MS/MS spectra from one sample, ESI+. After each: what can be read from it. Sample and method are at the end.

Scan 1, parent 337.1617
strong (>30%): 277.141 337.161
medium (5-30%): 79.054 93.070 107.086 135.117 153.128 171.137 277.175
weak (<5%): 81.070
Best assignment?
Losses from the precursor: C2H4O2 to 277.141. Likely formula C16H26O6 ([M+Na]+, ion C16H26NaO6+). Estimated probability 0.73. Retention time: 5.4 min.
Structure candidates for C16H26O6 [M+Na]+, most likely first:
CC(=O)OCC(C)C1CC(OC(C)=O)C(C)C1COC(C)=O (0.24)
CC(=O)OCC1(C)CCCC(OC(C)=O)C1(C)COC(C)=O (0.11)
CC(=O)OC1CC(C)(C(C)C)CC(OC(C)=O)C1OC(C)=O (0.08)
CC(=O)OCC(OC(C)=O)C(C)(C)C(C=C(C)C)OC(C)=O (0.08)
none of these (0.49)

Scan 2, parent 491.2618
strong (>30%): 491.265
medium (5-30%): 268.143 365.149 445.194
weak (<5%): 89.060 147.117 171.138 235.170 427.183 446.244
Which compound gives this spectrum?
By mass alone: 147.117 C11H15+, 89.060 C4H9O2+. Possible markers: 89.060 (polyethylene glycol unit). Retention time: 5.2 min.

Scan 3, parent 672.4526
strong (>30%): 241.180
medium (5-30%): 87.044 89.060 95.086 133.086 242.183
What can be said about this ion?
Likely formula C32H62O13 ([M+NH4]+, ion C32H66NO13+). Estimated probability 0.86. Retention time: 5.1 min.

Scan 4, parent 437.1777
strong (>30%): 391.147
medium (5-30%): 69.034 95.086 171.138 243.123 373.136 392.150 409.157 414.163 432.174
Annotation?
By mass alone: 95.086 C7H11+, 69.034 C4H5O+. Retention time: 5.3 min.

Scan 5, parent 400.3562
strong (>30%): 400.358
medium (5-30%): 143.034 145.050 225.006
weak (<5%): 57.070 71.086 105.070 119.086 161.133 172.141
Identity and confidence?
Best ion formula, uncertain: C27H46NO+. This ion alone may not settle the call. Retention time: 5.1 min.

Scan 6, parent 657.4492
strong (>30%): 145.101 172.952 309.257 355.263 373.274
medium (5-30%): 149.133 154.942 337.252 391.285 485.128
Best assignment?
By mass alone: 149.133 C11H17+, 145.101 C11H13+. Retention time: 5.4 min.

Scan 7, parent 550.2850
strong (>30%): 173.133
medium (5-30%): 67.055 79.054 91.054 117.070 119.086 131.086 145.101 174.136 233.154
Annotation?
Likely formula C25H40O12 ([M+NH4]+, ion C25H44NO12+). Estimated probability 0.79. Retention time: 5.4 min.

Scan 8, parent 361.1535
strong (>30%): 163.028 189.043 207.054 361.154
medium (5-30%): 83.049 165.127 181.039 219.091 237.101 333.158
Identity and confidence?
Losses from the precursor: CO to 333.158. By mass alone: 83.049 C5H7O+. Tentative formulas, best first: C14H25N4O5S+ 0.28. Retention time: 5.0 min.

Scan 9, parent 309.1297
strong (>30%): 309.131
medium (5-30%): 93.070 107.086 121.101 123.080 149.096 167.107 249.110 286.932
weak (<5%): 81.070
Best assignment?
Losses from the precursor: C2H4O2 to 249.110. Likely formula C14H22O6 ([M+Na]+, ion C14H22NaO6+). Estimated probability 0.72. Retention time: 5.2 min.

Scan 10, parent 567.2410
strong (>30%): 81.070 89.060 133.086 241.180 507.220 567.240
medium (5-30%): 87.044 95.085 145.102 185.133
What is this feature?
Losses from the precursor: C2H4O2 to 507.220. Best ion formula, uncertain: C26H40NaO12+. Estimated probability 0.59. Retention time: 5.1 min.

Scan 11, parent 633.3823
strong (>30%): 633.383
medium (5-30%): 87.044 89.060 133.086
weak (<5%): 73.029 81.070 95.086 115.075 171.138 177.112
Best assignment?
Likely formula C30H58O12 ([M+Na]+, ion C30H58NaO12+). This ion alone may not settle the call. Estimated probability 0.73. Retention time: 5.1 min.

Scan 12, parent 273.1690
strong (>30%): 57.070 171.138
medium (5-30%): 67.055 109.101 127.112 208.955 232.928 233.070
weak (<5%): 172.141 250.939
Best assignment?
Losses from the precursor: C6H10O4 to 127.112. Best ion formula, uncertain: C14H25O5+. This ion alone may not settle the call. Estimated probability 0.77. Retention time: 5.1 min.

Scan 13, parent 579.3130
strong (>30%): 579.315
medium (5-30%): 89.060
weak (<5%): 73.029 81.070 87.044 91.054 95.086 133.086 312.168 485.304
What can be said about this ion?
By mass alone: 95.086 C7H11+, 89.060 C4H9O2+, 87.044 C4H7O2+, 81.070 C6H9+, 73.029 C3H5O2+. Possible markers: 89.060 (polyethylene glycol unit). Retention time: 5.2 min.

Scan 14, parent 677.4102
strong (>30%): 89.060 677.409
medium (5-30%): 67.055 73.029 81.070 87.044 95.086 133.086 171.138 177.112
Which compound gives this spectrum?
By mass alone: 95.086 C7H11+, 89.060 C4H9O2+, 87.044 C4H7O2+, 81.070 C6H9+, 67.055 C5H7+. Possible markers: 89.060 (polyethylene glycol unit). Tentative formulas, best first: C34H61O13+ 0.58. If right, neutral C34H60O13, [M+H]+. Retention time: 5.1 min.

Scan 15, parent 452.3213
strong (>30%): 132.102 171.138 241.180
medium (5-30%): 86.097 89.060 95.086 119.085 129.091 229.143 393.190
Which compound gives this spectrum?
Best ion formula, uncertain: C22H46NO8+. Estimated probability 0.73. Retention time: 5.1 min.

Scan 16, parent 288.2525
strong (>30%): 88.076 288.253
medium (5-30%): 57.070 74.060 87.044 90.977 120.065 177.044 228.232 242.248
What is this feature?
Losses from the precursor: CH2O2 to 242.248, C2H4O2 to 228.232. Likely formula C16H33NO3 ([M+H]+, ion C16H34NO3+). Class: Carboxylic acids and derivatives. Estimated probability 0.91. Retention time: 5.1 min.
Structure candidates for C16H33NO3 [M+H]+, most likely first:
2-[dodecyl(2-hydroxyethyl)amino]acetic acid, CCCCCCCCCCCCN(CCO)CC(=O)O (0.25)
none of these (0.75)

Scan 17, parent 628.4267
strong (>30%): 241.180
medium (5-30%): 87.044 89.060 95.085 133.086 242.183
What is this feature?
Likely formula C30H58O12 ([M+NH4]+, ion C30H62NO12+). Estimated probability 0.85. Retention time: 5.1 min.

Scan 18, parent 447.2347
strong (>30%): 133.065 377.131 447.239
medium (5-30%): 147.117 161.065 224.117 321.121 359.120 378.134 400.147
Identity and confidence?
By mass alone: 147.117 C11H15+. Retention time: 5.2 min.

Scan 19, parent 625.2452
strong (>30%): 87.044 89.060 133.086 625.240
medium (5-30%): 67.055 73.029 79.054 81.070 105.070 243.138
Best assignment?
By mass alone: 89.060 C4H9O2+, 87.044 C4H7O2+, 81.070 C6H9+, 73.029 C3H5O2+, 67.055 C5H7+. Possible markers: 89.060 (polyethylene glycol unit). Tentative formulas, best first: C28H42NaO14+ 0.22. Retention time: 5.1 min.

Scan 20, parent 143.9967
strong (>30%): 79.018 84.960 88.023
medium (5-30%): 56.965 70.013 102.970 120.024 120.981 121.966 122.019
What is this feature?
By mass alone: 79.018 C5H3O+. Retention time: 5.1 min.

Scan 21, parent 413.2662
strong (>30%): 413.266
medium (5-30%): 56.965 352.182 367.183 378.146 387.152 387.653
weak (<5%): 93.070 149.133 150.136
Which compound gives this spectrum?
Best ion formula, uncertain: C24H38NaO4+. Retention time: 5.4 min.

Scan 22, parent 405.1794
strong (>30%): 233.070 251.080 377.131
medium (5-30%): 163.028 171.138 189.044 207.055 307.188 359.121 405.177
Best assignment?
No confident match or formula. Retention time: 5.1 min.

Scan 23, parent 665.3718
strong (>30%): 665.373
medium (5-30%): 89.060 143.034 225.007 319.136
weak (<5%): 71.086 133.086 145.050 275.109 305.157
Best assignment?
Likely formula C30H58O14 ([M+Na]+, ion C30H58NaO14+). Estimated probability 0.76. Retention time: 5.3 min.
Structure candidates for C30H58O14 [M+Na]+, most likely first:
CCCCCCCC(=O)OCCOCCOCCOCCOCCOCCOCCOCCOCCOCCOCC(=O)O (0.38)
CCCCC(CC)C(=O)OCCOCCOCCOCCOCCOCCOCCOCCOCCOCCOCC(=O)O (0.13)
none of these (0.49)

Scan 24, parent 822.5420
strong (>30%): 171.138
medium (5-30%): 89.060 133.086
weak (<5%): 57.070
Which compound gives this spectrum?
[M+NH4]+ of C38H76O17, probably CCCCCCCC(=O)OCCOCCOCCOCCOCCOCCOCCOCCOCCOCCOCCOCCOCCOCCOCCO. Class: Fatty Acyls. Estimated probability 0.73. Retention time: 5.3 min.
Structure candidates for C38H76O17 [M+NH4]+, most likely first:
CCCCCCCC(=O)OCCOCCOCCOCCOCCOCCOCCOCCOCCOCCOCCOCCOCCOCCOCCO (0.73)
CCCCC(CC)C(=O)OCCOCCOCCOCCOCCOCCOCCOCCOCCOCCOCCOCCOCCOCCOCCO (0.04)
none of these (0.23)

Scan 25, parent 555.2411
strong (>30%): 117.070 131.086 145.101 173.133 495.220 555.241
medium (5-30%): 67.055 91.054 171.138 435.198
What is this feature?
Losses from the precursor: C2H4O2 to 495.220. Likely formula C25H40O12 ([M+Na]+, ion C25H40NaO12+). This ion alone may not settle the call. Estimated probability 0.71. Retention time: 5.4 min.

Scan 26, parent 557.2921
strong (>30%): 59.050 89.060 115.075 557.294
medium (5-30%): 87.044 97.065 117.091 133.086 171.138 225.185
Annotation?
Best ion formula, uncertain: C26H46NaO11+. This ion alone may not settle the call. Estimated probability 0.53. Retention time: 5.1 min.

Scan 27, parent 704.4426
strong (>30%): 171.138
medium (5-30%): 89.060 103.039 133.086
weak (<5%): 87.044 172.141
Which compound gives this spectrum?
[M+NH4]+ of C32H62O15; best candidate, uncertain: CCCCCCCC(=O)OCCOCCOCCOCCOCCOCCOCCOCCOCCOCCOCCOCC(=O)O. Class: Carboxylic acids and derivatives. Estimated probability 0.54. Retention time: 5.3 min.
Structure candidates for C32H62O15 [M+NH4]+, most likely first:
CCCCCCCC(=O)OCCOCCOCCOCCOCCOCCOCCOCCOCCOCCOCCOCC(=O)O (0.54)
CCCCCCCC(=O)OCCOC(=O)COCCOCCOCCOCCOCCOCCOCCOCCOCCOCCO (in silico) (0.03)
none of these (0.43)

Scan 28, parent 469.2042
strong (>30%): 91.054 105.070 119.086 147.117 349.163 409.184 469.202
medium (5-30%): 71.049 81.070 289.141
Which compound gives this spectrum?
Losses from the precursor: C2H4O2 to 409.184, C6H12O6 to 289.141. Likely formula C21H34O10 ([M+Na]+, ion C21H34NaO10+). Class: Carboxylic acids and derivatives. Estimated probability 0.90. Retention time: 5.0 min.

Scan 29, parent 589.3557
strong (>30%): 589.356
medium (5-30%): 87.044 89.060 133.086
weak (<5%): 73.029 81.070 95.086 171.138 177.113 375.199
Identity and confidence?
By mass alone: 95.086 C7H11+, 89.060 C4H9O2+, 87.044 C4H7O2+, 81.070 C6H9+, 73.029 C3H5O2+. Possible markers: 89.060 (polyethylene glycol unit). Tentative formulas, best first: C30H53O11+ 0.20. Retention time: 5.1 min.

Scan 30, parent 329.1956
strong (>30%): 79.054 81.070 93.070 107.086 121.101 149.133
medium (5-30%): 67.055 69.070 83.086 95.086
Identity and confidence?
Losses from the precursor: C6H12O6 to 149.133. Likely formula C17H28O6 ([M+H]+, ion C17H29O6+). Class: Carboxylic acids and derivatives. Estimated probability 0.86. Retention time: 5.4 min.

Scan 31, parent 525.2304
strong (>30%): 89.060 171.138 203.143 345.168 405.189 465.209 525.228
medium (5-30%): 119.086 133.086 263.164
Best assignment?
Losses from the precursor: C2H4O2 to 465.209, C6H12O6 to 345.168. Likely formula C24H38O11 ([M+Na]+, ion C24H38NaO11+). Estimated probability 0.74. Retention time: 5.2 min.

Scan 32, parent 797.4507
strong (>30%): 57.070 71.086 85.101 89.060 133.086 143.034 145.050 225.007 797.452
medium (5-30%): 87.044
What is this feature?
Likely formula C36H70O17 ([M+Na]+, ion C36H70NaO17+). Class: Carboxylic acids and derivatives. This ion alone may not settle the call. Estimated probability 0.88. Retention time: 5.4 min.

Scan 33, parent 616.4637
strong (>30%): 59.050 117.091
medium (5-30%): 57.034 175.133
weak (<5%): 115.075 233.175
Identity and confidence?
[M+NH4]+ of C30H62O11, probably PPG (10), CC(O)COC(C)COC(C)COC(C)COC(C)COC(C)COC(C)COC(C)COC(C)COC(C)CO. Class: Organooxygen compounds. Estimated probability 0.81. Retention time: 5.2 min.
Structure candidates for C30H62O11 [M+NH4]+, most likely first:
PPG (10), CC(O)COC(C)COC(C)COC(C)COC(C)COC(C)COC(C)COC(C)COC(C)COC(C)CO (0.81)
CC(O)COC(C)COC(C)COC(C)COC(C)COCC(C)OCC(C)OCC(C)OCC(C)OCC(C)O (0.06)
none of these (0.13)

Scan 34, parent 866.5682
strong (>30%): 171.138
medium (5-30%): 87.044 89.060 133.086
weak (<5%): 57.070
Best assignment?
[M+NH4]+ of C40H80O18, probably CCCCCCCC(=O)OCCOCCOCCOCCOCCOCCOCCOCCOCCOCCOCCOCCOCCOCCOCCOCCO. Class: Fatty Acyls. Estimated probability 0.73. Retention time: 5.4 min.
Structure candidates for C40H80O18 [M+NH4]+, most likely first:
CCCCCCCC(=O)OCCOCCOCCOCCOCCOCCOCCOCCOCCOCCOCCOCCOCCOCCOCCOCCO (0.73)
none of these (0.27)

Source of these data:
Sample origin: Homo sapiens
Acquired on: Q Exactive
Study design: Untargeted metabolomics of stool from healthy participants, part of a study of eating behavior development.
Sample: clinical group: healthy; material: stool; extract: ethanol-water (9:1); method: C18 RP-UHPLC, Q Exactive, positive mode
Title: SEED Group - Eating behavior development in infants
